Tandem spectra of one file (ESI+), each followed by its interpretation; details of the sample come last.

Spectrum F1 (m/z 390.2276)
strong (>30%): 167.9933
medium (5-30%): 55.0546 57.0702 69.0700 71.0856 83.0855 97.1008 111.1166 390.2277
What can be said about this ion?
Likely formula C23H35NS2 ([M+H]+, ion C23H36NS2+). Likely class: Benzothiazoles. (p = 0.86). Eluted at 5.8 min.
Assigned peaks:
55.0546: C4H7+
57.0702: C4H9+
69.0700: C5H9+
71.0856: C5H11+
83.0855: C6H11+
97.1008: C7H13+
111.1166: C8H15+
167.9933: C7H6NS2+
390.2277: C23H36NS2+ (precursor)
Chance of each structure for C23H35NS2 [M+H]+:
CCC(C)(C)CCC=C(CSc1nc2ccccc2s1)CC(C)(C)CC, p=0.05
CCCCCCCCCCCCC=CCCSc1nc2ccccc2s1 (in silico), p=0.05
other, p=0.90

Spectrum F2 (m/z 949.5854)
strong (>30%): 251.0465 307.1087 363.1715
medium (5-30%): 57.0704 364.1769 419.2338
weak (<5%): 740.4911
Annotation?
Ion formula probably C56H87O8P2+. (p = 0.68). Eluted at 4.9 min.
Assigned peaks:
57.0704: C4H9+
251.0465: C12H12O4P+
307.1087: C16H20O4P+
363.1715: C20H28O4P+
419.2338: C24H36O4P+
Chance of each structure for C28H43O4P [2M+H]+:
bis(2,4-ditert-butylphenyl) hydrogen phosphate, CC(C)(C)c1ccc(OP(=O)(O)Oc2ccc(C(C)(C)C)cc2C(C)(C)C)c(C(C)(C)C)c1, p=0.30
other, p=0.70

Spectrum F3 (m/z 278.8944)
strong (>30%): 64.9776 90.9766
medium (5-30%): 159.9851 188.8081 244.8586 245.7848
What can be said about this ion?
Likely inorganic or metal-containing ion. (p = 0.65). Eluted at 6.0 min.

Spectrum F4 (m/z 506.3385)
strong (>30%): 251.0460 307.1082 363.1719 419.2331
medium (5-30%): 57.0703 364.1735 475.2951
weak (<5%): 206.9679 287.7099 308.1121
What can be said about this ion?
Tentative formulas, best first: C29H49NO4P+ (79% of fragment height). Top candidate: [M+H]+ of C29H48NO4P. Under C29H49NO4P+: fragment formulas: 475.2951 C28H44O4P+, 419.2331 C24H36O4P+, 363.1719 C20H28O4P+, 307.1082 C16H20O4P+, 251.0460 C12H12O4P+, 57.0703 C4H9+. Eluted at 4.7 min.

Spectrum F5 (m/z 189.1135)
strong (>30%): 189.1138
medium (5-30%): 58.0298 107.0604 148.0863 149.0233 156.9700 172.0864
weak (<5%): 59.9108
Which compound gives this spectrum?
Ion formula C10H13N4+; adduct and structure open. A better scan would help confirm this. (p = 0.96). Eluted at 6.1 min.
Assigned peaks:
107.0604: C6H7N2+ (C4H6N2 lost)
148.0863: C8H10N3+ (C2H3N lost)
172.0864: C10H10N3+ (NH3 lost)
189.1138: C10H13N4+ (precursor)

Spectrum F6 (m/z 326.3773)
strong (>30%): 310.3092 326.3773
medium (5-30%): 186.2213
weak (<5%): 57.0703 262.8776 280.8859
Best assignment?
Ion formula C22H48N+; adduct and structure open. Eluted at 6.1 min.

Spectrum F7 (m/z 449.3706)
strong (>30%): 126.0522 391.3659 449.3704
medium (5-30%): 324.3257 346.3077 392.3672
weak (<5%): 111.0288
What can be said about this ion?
[M+Na]+ of C25H50N2O3; a weak lead is carboxymethyl-dimethyl-[3-(octadecanoylamino)propyl]azanium, CCCCCCCCCCCCCCCCCC(=O)NCCC[N+](C)(C)CC(=O)[O-] or something close to it. (p = 0.58). Eluted at 5.9 min.
Assigned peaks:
126.0522: C4H9NNaO2+
324.3257: C21H42NO+ (C4H8NNaO2 lost)
346.3077: C21H41NNaO+ (C4H9NO2 lost)
391.3659: C23H48N2NaO+ (C2H2O2 lost)
449.3704: C25H50N2NaO3+ (precursor)
Chance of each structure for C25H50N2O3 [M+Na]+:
carboxymethyl-dimethyl-[3-(octadecanoylamino)propyl]azanium, CCCCCCCCCCCCCCCCCC(=O)NCCC[N+](C)(C)CC(=O)[O-], p=0.58
other, p=0.42

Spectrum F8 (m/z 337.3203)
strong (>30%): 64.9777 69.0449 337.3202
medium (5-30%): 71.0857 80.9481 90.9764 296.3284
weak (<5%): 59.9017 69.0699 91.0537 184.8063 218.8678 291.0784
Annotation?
By mass alone: 91.0537 C7H7+, 71.0857 C5H11+, 69.0699 C5H9+, 69.0449 C3H5N2+. Eluted at 6.0 min.

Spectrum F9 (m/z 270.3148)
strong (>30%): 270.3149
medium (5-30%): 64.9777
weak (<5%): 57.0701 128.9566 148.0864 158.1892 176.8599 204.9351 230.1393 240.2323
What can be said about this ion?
Ion formula probably C18H40N+. Eluted at 5.9 min.

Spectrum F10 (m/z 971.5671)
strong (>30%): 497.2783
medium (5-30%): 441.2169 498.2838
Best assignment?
Likely formula C28H43O4P ([2M+Na]+, ion C56H86NaO8P2+). Another ion of the same compound would help confirm this. (p = 0.83). Eluted at 4.9 min.

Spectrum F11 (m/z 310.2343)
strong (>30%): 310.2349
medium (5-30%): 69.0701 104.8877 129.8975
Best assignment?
Ion formula C16H33NNaO3+; adduct and structure open. Another ion of the same compound would help confirm this. Eluted at 10.4 min.

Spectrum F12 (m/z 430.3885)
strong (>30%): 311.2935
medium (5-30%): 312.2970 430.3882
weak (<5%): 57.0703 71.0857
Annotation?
Ion formula probably C25H52NO4+. (p = 0.87). Eluted at 10.4 min.
Assigned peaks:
311.2935: C20H39O2+ (C5H13NO2 lost)
430.3882: C25H52NO4+ (precursor)
Chance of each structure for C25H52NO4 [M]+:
bis(2-hydroxyethyl)-methyl-(2-octadecanoyloxyethyl)azanium, CCCCCCCCCCCCCCCCCC(=O)OCC[N+](C)(CCO)CCO, p=0.45
other, p=0.55

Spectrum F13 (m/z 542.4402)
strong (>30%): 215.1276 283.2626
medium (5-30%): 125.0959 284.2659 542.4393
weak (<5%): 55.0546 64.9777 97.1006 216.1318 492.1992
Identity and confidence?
Ion formula probably C31H60NO6+. (p = 0.67). Eluted at 5.9 min.
Assigned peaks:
125.0959: C8H13O+
215.1276: C11H19O4+
283.2626: C18H35O2+
542.4393: C31H60NO6+ (precursor)
Chance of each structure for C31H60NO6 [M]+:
CCCCCCCCCCCCCCCC(=O)OCC[N+](C)(C)CCOC(=O)CCCCCCCC(=O)O (in silico), p=0.15
other, p=0.85

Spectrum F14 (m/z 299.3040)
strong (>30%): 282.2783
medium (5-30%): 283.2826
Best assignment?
[M+H]+ of C18H38N2O; probably N-(4-aminobutyl)tetradecanamide, CCCCCCCCCCCCCC(=O)NCCCCN or a near isomer. (p = 0.81). Eluted at 5.2 min.
Assigned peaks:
282.2783: C18H36NO+ (NH3 lost)
Chance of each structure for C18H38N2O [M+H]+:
N-(2-aminoethyl)hexadecanamide, CCCCCCCCCCCCCCCC(=O)NCCN, p=0.25
N-(4-aminobutyl)tetradecanamide, CCCCCCCCCCCCCC(=O)NCCCCN, p=0.07
other, p=0.68

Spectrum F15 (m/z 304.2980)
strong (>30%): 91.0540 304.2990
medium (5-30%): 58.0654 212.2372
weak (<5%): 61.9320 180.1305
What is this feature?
[M]+ of C21H38N; a weak lead is Benzododecinium, CCCCCCCCCCCC[N+](C)(C)Cc1ccccc1 or something close to it. Likely class: Benzene and substituted derivatives. (p = 0.60). Eluted at 5.2 min.
Assigned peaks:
58.0654: C3H8N+
91.0540: C7H7+
212.2372: C14H30N+ (C7H8 lost)
304.2990: C21H38N+ (precursor)
Chance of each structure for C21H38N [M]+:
Benzododecinium, CCCCCCCCCCCC[N+](C)(C)Cc1ccccc1, p=0.60
other, p=0.40

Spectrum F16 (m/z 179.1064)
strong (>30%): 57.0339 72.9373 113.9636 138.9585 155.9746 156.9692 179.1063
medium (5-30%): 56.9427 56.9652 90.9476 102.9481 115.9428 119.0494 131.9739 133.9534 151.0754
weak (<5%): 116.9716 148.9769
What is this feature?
Likely formula C11H14O2 ([M+H]+, ion C11H15O2+). Some main peaks are unassigned, so the spectrum may be mixed. Eluted at 10.4 min.

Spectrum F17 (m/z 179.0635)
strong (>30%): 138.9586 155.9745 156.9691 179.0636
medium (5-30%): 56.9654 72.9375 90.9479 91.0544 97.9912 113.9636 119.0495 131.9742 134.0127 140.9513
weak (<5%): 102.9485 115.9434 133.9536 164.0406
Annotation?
Likely inorganic or metal-containing ion. (p = 0.80). Eluted at 6.5 min.

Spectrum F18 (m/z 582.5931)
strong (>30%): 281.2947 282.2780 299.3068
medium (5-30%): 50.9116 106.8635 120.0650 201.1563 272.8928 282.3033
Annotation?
[M+NH4]+ of C36H72N2O2; a weak lead is N-[2-(hexadecanoylamino)ethyl]octadecanamide, CCCCCCCCCCCCCCCCCC(=O)NCCNC(=O)CCCCCCCCCCCCCCC or something close to it. (p = 0.62). Eluted at 5.2 min.
Assigned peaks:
281.2947: C18H37N2+
282.2780: C18H36NO+
Chance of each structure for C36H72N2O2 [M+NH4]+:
N-[2-(hexadecanoylamino)ethyl]octadecanamide, CCCCCCCCCCCCCCCCCC(=O)NCCNC(=O)CCCCCCCCCCCCCCC, p=0.62
other, p=0.38

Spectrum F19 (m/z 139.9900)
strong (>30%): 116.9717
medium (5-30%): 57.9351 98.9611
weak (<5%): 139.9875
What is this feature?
Likely inorganic or metal-containing ion. (p = 0.80). Eluted at 5.4 min.

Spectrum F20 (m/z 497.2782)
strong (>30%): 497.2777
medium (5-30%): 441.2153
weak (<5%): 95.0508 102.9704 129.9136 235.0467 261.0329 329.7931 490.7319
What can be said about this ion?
Tentatively bis(2,4-ditert-butylphenyl) hydrogen phosphate, CC(C)(C)c1ccc(OP(=O)(O)Oc2ccc(C(C)(C)C)cc2C(C)(C)C)c(C(C)(C)C)c1 (C28H43O4P, [M+Na]+). Likely class: Organic phosphoric acids and derivatives. Another ion of the same compound would help confirm this. (p = 0.54). Eluted at 4.8 min.
Assigned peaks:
441.2153: C24H35NaO4P+ (C4H8 lost)
497.2777: C28H43NaO4P+ (precursor)

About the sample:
Acquired on: Q Exactive
Study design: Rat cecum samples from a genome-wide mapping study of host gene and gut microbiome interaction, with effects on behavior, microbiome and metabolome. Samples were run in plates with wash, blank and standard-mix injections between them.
Run type: blank
Method: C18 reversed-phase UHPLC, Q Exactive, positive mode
Study: SEED - Rat Cecum
Accession: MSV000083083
